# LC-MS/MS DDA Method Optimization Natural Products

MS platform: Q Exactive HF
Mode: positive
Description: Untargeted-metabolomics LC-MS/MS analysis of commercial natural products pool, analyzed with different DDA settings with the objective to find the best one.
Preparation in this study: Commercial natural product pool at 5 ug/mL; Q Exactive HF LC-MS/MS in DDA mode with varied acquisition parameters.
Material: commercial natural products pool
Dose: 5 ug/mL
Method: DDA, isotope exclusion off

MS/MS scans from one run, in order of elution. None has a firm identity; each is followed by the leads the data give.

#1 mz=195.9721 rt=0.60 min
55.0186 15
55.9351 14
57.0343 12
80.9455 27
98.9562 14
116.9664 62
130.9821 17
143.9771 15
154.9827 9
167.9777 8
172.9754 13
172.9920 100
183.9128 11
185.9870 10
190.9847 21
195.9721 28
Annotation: Reads as inorganic or metal-containing ion.

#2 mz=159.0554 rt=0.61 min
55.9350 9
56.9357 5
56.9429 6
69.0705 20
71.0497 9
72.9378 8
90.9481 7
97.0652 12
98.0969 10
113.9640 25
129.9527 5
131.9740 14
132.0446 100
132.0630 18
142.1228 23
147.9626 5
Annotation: Formula candidates: C9H7N2O+, score 0.11. Losses from the precursor: HCN to 132.0446.

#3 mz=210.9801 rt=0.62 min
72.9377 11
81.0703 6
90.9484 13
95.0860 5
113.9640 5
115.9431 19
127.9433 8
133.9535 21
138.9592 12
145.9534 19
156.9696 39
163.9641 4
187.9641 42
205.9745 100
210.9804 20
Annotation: Reads as inorganic or metal-containing ion.

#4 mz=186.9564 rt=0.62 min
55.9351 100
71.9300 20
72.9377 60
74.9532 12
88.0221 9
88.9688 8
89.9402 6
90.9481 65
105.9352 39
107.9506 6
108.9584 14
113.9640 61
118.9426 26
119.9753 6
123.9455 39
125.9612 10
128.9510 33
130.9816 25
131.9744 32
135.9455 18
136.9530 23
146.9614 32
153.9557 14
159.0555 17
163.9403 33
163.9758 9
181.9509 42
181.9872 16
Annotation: Reads as inorganic or metal-containing ion.

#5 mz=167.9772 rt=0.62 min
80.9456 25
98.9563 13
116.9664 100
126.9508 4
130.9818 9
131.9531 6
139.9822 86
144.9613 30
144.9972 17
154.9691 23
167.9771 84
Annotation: Reads as inorganic or metal-containing ion.

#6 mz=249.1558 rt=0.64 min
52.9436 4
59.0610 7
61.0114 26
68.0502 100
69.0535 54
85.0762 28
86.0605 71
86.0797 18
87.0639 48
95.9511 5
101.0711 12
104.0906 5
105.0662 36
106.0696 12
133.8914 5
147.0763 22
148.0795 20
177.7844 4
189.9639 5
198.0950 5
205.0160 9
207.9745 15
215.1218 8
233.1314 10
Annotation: [M+H]+ of C9H20N4O4; best candidate, uncertain: Negamycin, CN(CC(=O)O)NC(=O)CC(N)CC(O)CN. Likely class: Carboxylic acids and derivatives.
Structure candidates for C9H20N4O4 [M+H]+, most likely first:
Negamycin, CN(CC(=O)O)NC(=O)CC(N)CC(O)CN: 0.66
something else: 0.34
Peak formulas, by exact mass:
m/z 147.0763 C5H11N2O3+
m/z 105.0662 C3H9N2O2+
m/z 101.0711 C4H9N2O+
m/z 86.0605 C4H8NO+
m/z 85.0762 C4H9N2+
m/z 68.0502 C4H6N+
m/z 59.0610 C2H7N2+

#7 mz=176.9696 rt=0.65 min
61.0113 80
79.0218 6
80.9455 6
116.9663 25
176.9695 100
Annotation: Reads as inorganic or metal-containing ion.

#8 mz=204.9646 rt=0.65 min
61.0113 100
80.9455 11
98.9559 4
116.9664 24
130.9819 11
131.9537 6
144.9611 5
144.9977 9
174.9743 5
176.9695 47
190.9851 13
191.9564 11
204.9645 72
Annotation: Reads as inorganic or metal-containing ion.

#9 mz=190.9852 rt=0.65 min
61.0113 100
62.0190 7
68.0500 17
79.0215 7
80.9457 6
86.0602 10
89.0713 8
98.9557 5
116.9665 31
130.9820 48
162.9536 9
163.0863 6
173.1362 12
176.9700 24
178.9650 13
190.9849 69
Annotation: Reads as inorganic or metal-containing ion.

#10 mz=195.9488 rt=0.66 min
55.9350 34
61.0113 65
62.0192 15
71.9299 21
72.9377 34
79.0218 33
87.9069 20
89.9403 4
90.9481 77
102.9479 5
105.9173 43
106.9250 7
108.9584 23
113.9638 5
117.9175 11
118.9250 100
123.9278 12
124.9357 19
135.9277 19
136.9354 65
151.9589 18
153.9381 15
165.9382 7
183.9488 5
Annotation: Reads as inorganic or metal-containing ion.

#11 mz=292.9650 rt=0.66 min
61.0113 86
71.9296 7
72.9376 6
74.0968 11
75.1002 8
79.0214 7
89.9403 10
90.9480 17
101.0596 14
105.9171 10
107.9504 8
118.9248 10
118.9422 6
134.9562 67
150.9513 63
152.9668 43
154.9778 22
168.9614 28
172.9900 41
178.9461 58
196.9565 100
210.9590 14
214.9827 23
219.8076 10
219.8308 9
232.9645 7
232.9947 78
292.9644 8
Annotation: Reads as inorganic or metal-containing ion.

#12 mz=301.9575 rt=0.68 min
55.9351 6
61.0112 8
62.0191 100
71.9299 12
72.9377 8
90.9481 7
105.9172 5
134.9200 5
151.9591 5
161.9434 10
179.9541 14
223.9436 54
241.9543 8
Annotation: Reads as inorganic or metal-containing ion.

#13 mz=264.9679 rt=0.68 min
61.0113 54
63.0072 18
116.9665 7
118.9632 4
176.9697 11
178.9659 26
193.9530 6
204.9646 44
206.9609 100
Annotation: Reads as inorganic or metal-containing ion.

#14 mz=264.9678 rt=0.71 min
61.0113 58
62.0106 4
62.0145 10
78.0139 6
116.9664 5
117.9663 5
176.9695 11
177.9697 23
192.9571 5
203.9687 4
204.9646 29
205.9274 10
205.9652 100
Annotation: Reads as inorganic or metal-containing ion.

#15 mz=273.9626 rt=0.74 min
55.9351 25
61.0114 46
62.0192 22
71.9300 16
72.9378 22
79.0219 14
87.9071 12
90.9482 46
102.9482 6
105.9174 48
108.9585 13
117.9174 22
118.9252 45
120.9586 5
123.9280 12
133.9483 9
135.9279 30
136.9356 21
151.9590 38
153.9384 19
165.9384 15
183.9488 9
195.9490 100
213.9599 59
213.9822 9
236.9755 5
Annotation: Reads as inorganic or metal-containing ion.
